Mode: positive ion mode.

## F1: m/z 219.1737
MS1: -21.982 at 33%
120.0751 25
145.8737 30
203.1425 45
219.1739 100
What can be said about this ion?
Ion formula probably C15H23O+. Observed at 95 s. Energy setting: 35.

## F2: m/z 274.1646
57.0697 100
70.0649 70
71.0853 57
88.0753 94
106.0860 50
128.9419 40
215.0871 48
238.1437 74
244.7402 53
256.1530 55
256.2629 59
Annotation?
Ion formula probably C13H24NO5+. Observed at 161 s. Energy setting: 35.
Peak formulas, by exact mass: 57.0697 C4H9+; 70.0649 C4H8N+; 71.0853 C5H11+; 88.0753 C4H10NO+; 106.0860 C4H12NO2+; 238.1437 C13H20NO3+ (2 H2O lost); 256.1530 C13H22NO4+ (H2O lost)

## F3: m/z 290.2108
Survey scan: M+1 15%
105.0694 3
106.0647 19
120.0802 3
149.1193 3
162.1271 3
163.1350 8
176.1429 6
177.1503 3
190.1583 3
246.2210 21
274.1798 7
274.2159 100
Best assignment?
Ion formula C18H28NO2+; adduct and structure open. Observed at 126 s. Energy setting: 35.

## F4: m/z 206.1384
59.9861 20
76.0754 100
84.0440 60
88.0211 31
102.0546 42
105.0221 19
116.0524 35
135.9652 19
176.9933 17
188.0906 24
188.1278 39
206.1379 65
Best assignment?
Tentatively Dexpanthenol, CC(C)(CO)C(O)C(=O)NCCCO (C9H19NO4, [M+H]+). Class: Fatty Acyls. Observed at 172 s. Energy setting: 35.
Peak formulas, by exact mass: 76.0754 C3H10NO+; 84.0440 C4H6NO+; 102.0546 C4H8NO2+; 188.1278 C9H18NO3+ (H2O lost); 206.1379 precursor
Chance of each structure for C9H19NO4 [M+H]+: Dexpanthenol, CC(C)(CO)C(O)C(=O)NCCCO, p=0.66; not listed, p=0.34

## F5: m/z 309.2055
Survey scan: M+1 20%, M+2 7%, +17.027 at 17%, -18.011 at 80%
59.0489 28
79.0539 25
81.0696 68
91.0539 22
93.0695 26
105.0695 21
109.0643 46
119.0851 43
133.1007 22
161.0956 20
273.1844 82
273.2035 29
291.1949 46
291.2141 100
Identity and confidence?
Ion formula C18H29O4+; adduct and structure open. Observed at 118 s. Energy setting: 35.
Peak formulas, by exact mass: 59.0489 C3H7O+; 79.0539 C6H7+; 81.0696 C6H9+; 91.0539 C7H7+; 93.0695 C7H9+; 105.0695 C8H9+; 109.0643 C7H9O+; 119.0851 C9H11+; 133.1007 C10H13+; 161.0956 C11H13O+; 273.1844 C18H25O2+ (2 H2O lost); 291.1949 C18H27O3+ (H2O lost)

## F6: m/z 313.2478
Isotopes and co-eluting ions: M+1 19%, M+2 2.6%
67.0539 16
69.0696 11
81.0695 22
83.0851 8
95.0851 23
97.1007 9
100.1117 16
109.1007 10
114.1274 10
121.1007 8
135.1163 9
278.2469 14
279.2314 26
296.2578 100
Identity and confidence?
Ion formula C17H33N2O3+; adduct and structure open. A better scan would help confirm this. Much of the strong signal is not assigned to this ion. Observed at 177 s. Energy setting: 35.

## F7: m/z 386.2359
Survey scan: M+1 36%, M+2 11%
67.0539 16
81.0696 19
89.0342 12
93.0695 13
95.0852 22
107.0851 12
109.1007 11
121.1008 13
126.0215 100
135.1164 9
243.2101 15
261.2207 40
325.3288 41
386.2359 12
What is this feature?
Tentatively the lipid FA 18:3 amide of taurine (C20H35NO4S, [M+H]+). Observed at 156 s. Energy setting: 35.
Peak formulas, by exact mass: 67.0539 C5H7+; 81.0696 C6H9+; 93.0695 C7H9+; 95.0852 C7H11+; 107.0851 C8H11+; 109.1007 C8H13+; 121.1008 C9H13+; 126.0215 C2H8NO3S+; 135.1164 C10H15+; 243.2101 C18H27+; 261.2207 C18H29O+; 386.2359 precursor

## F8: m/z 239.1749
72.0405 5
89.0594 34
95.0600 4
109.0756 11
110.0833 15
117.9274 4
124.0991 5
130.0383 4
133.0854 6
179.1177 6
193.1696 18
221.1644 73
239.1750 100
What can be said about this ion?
Ion C13H23N2O2+, likely [M+H]+ of C13H22N2O2; structure open. The spectrum may be mixed. Observed at 183 s. Energy setting: 35.
Peak formulas, by exact mass: 95.0600 C5H7N2+; 109.0756 C6H9N2+; 179.1177 C10H15N2O+ (C3H8O lost); 193.1696 C12H21N2+ (CH2O2 lost); 221.1644 C13H21N2O+ (H2O lost); 239.1750 precursor
Chance of each structure for C13H22N2O2 [M+H]+: 10-(1H-imidazol-5-yl)decanoic acid, O=C(O)CCCCCCCCCc1cnc[nH]1, p=0.28; 9-(1-methylimidazol-2-yl)nonanoic acid, Cn1ccnc1CCCCCCCCC(=O)O, p=0.08; not listed, p=0.64

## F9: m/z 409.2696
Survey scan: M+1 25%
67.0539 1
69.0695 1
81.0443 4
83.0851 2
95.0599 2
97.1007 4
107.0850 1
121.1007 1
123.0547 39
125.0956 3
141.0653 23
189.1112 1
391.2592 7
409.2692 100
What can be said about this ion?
Ion formula probably C22H37N2O5+. Observed at 166 s. Energy setting: 35.
Peak formulas, by exact mass: 81.0443 C4H5N2+; 83.0851 C6H11+; 95.0599 C5H7N2+; 97.1007 C7H13+; 123.0547 C6H7N2O+; 125.0956 C8H13O+; 141.0653 C6H9N2O2+; 409.2692 precursor

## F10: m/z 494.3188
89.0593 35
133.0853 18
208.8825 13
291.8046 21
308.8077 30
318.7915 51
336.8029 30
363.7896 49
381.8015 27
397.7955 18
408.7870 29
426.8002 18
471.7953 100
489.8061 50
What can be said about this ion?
Unknown. The spectrum may be mixed. Observed at 93 s. Energy setting: 35.

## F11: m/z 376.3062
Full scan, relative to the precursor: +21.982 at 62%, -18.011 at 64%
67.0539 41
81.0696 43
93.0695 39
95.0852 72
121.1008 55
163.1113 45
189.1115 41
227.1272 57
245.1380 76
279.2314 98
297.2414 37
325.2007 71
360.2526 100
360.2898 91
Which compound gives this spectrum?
Unknown. Observed at 128 s. Energy setting: 35.

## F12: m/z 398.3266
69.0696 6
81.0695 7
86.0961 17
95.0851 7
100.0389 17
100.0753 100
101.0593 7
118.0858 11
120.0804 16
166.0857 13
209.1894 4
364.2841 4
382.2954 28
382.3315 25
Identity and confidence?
Ion formula probably C23H44NO4+. The spectrum may be mixed. Observed at 111 s. Energy setting: 35.
Peak formulas, by exact mass: 69.0696 C5H9+; 81.0695 C6H9+; 86.0961 C5H12N+; 95.0851 C7H11+; 100.0389 C4H6NO2+; 100.0753 C5H10NO+; 101.0593 C5H9O2+; 118.0858 C5H12NO2+; 120.0804 C8H10N+; 166.0857 C9H12NO2+; 209.1894 C14H25O+; 364.2841 C22H38NO3+ (CH6O lost)

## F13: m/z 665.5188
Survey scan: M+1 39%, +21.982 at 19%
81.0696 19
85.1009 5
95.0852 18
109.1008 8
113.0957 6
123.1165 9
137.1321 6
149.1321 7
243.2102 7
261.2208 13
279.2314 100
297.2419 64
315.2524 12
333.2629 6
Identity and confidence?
Ion formula probably C36H73O10+. Observed at 127 s. Energy setting: 35.
Peak formulas, by exact mass: 81.0696 C6H9+; 85.1009 C6H13+; 95.0852 C7H11+; 109.1008 C8H13+; 113.0957 C7H13O+; 123.1165 C9H15+; 137.1321 C10H17+; 149.1321 C11H17+; 243.2102 C18H27+; 261.2208 C18H29O+; 279.2314 C18H31O2+; 297.2419 C18H33O3+; 315.2524 C18H35O4+; 333.2629 C18H37O5+

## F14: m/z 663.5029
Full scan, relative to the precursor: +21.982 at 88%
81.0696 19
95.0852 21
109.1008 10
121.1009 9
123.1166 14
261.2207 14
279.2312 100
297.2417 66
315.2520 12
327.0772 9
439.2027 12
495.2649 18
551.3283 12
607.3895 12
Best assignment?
Formula candidates: C36H71O10+, score 0.57. The first would be C36H70O10 as [M+H]+. If C36H71O10+: fragments: 315.2520 C18H35O4+, 297.2417 C18H33O3+, 279.2312 C18H31O2+, 261.2207 C18H29O+, 123.1166 C9H15+, 121.1009 C9H13+, 109.1008 C8H13+, 95.0852 C7H11+, 81.0696 C6H9+. Observed at 124 s. Energy setting: 35.

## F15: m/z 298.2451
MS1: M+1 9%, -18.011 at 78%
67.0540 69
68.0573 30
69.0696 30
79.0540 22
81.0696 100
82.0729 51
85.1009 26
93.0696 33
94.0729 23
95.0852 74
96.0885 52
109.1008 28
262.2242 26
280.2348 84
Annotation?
Ion formula C18H33O3+; adduct and structure open. The selected precursor is its M+1 isotope peak. Observed at 121 s. Energy setting: 35.

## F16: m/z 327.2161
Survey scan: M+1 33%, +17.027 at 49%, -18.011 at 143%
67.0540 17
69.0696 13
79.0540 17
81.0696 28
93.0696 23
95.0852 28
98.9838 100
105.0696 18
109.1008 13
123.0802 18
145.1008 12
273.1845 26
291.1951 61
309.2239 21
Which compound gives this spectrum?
Ion C18H31O5+, likely [M+H]+ of C18H30O5; structure open. Observed at 127 s. Energy setting: 35.
Peak formulas, by exact mass: 67.0540 C5H7+; 69.0696 C5H9+; 79.0540 C6H7+; 81.0696 C6H9+; 93.0696 C7H9+; 95.0852 C7H11+; 105.0696 C8H9+; 109.1008 C8H13+; 123.0802 C8H11O+; 145.1008 C11H13+; 273.1845 C18H25O2+ (3 H2O lost); 291.1951 C18H27O3+ (2 H2O lost)

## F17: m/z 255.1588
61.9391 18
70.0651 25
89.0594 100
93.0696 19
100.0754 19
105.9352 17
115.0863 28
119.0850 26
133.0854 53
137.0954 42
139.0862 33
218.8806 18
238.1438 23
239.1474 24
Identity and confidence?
Unknown. Observed at 161 s. Energy setting: 35.

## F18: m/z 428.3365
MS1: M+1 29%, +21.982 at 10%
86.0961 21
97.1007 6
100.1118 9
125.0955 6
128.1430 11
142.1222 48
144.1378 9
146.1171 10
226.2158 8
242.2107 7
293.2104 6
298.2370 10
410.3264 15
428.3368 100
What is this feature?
Ion formula probably C24H46NO5+. Observed at 152 s. Energy setting: 35.
Peak formulas, by exact mass: 86.0961 C5H12N+; 97.1007 C7H13+; 100.1118 C6H14N+; 125.0955 C8H13O+; 128.1430 C8H18N+; 142.1222 C8H16NO+; 144.1378 C8H18NO+; 146.1171 C7H16NO2+; 226.2158 C14H28NO+; 242.2107 C14H28NO2+; 298.2370 C17H32NO3+; 428.3368 precursor

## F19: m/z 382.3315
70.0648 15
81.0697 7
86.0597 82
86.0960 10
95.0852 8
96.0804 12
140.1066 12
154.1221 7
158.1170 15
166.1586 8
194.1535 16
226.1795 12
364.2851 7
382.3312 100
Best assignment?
Ion formula probably C23H44NO3+. The spectrum may be mixed. Observed at 150 s. Energy setting: 35.
Peak formulas, by exact mass: 70.0648 C4H8N+; 81.0697 C6H9+; 86.0597 C4H8NO+; 86.0960 C5H12N+; 95.0852 C7H11+; 96.0804 C6H10N+; 140.1066 C8H14NO+; 154.1221 C9H16NO+; 158.1170 C8H16NO2+; 166.1586 C11H20N+; 194.1535 C12H20NO+; 226.1795 C13H24NO2+; 382.3312 precursor

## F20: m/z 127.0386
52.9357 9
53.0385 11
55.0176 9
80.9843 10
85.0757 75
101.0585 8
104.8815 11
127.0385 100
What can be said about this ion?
Ion formula probably C6H7O3+. The spectrum may be mixed. Observed at 58 s. Energy setting: 35.

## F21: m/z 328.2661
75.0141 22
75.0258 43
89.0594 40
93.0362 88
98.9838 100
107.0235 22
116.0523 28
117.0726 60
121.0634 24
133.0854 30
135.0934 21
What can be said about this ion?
Unassigned. The spectrum may be mixed. Observed at 93 s. Energy setting: 35.

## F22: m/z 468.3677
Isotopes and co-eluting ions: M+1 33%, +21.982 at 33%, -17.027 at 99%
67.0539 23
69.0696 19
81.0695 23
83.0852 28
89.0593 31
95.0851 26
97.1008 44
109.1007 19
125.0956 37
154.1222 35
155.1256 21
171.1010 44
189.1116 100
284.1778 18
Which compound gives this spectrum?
Ion formula probably C27H50NO5+. Observed at 105 s. Energy setting: 35.
Peak formulas, by exact mass: 67.0539 C5H7+; 69.0696 C5H9+; 81.0695 C6H9+; 83.0852 C6H11+; 95.0851 C7H11+; 97.1008 C7H13+; 109.1007 C8H13+; 125.0956 C8H13O+; 154.1222 C9H16NO+; 171.1010 C9H15O3+; 189.1116 C9H17O4+

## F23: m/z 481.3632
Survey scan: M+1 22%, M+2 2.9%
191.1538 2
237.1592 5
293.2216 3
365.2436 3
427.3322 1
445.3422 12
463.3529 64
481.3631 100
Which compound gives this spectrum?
Ion formula probably C27H49N2O5+. Observed at 165 s. Energy setting: 35.

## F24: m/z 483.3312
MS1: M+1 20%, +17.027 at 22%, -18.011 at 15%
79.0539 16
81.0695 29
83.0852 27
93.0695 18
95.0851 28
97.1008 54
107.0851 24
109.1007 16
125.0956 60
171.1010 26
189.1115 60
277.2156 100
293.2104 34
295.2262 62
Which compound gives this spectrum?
Ion formula probably C27H47O7+. The call may need more than this one scan. Observed at 118 s. Energy setting: 35.
Peak formulas, by exact mass: 79.0539 C6H7+; 81.0695 C6H9+; 83.0852 C6H11+; 93.0695 C7H9+; 95.0851 C7H11+; 97.1008 C7H13+; 107.0851 C8H11+; 109.1007 C8H13+; 125.0956 C8H13O+; 171.1010 C9H15O3+; 189.1115 C9H17O4+; 277.2156 C18H29O2+; 293.2104 C18H29O3+; 295.2262 C18H31O3+

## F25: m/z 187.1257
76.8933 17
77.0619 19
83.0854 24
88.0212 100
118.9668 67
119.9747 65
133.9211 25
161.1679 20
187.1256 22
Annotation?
Ion formula C9H19N2S+; adduct and structure open. A better scan would help confirm this. Much of the strong signal is not assigned to this ion. Observed at 97 s. Energy setting: 35.

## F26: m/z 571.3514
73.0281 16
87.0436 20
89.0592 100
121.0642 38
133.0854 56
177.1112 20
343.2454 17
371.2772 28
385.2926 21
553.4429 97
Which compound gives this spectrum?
Unassigned. The spectrum may be mixed. Observed at 134 s. Energy setting: 35.

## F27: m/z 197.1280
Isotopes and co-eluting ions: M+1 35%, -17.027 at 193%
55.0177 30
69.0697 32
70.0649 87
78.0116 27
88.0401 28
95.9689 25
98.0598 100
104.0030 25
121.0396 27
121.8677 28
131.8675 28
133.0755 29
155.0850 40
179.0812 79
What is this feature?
Not annotated. Observed at 165 s. Energy setting: 35.

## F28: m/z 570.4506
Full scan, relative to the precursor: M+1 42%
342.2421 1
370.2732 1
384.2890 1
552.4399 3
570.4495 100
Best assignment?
Ion formula probably C36H60NO4+. Observed at 135 s. Energy setting: 35.
Peak formulas, by exact mass: 342.2421 C22H32NO2+; 370.2732 C24H36NO2+; 384.2890 C25H38NO2+; 552.4399 C36H58NO3+ (H2O lost); 570.4495 precursor

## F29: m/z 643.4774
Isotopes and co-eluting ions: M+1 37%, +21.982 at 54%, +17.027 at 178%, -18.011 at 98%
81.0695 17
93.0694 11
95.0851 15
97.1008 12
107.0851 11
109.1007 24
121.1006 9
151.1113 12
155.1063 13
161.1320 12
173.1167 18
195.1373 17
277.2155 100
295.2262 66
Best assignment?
Formula candidates: C36H67O9+, score 0.85. The first would be C36H66O9 as [M+H]+. If C36H67O9+: peaks explained: 295.2262 C18H31O3+, 277.2155 C18H29O2+, 195.1373 C12H19O2+, 173.1167 C9H17O3+, 161.1320 C12H17+, 155.1063 C9H15O2+, 151.1113 C10H15O+, 121.1006 C9H13+, 109.1007 C8H13+, 107.0851 C8H11+, 97.1008 C7H13+, 95.0851 C7H11+, 93.0694 C7H9+, 81.0695 C6H9+. Observed at 123 s. Energy setting: 35.

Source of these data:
Sample origin: Homo sapiens
Acquired on: Obitrap ID-X Tribrid
Run details: method: HILIC, positive ESI, metabolomics; material: tibial bone; decomposition stage: Skeletonised; clinical group: deceased body donor; time: 872 days post-mortem
Dataset: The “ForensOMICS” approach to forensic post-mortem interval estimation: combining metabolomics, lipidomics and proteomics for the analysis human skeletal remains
